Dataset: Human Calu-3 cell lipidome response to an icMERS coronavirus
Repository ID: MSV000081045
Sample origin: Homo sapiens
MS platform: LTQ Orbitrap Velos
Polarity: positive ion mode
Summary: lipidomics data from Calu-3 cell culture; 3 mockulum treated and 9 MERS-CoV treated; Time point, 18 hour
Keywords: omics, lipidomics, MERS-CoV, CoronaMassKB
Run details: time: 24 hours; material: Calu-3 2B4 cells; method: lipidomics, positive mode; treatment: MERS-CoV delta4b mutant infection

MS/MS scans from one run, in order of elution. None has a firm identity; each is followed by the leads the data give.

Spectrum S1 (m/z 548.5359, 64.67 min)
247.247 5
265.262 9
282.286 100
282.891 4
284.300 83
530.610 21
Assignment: Composition C36H70NO2+; not identified further. This scan alone may not settle the call. Some main peaks are unassigned, so the spectrum may be mixed.

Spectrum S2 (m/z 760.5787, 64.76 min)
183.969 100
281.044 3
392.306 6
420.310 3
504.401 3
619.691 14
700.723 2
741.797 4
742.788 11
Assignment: Tentative composition C42H83NO8P+. This scan alone may not settle the call. Some main peaks are unassigned, so the spectrum may be mixed.

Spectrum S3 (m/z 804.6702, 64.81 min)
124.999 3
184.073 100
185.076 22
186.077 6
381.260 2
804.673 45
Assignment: Tentatively the lipid PC O-38:1 (C46H92NO7P, [M+H]+). The selected precursor is its M+2 isotope peak. (p = 0.56)
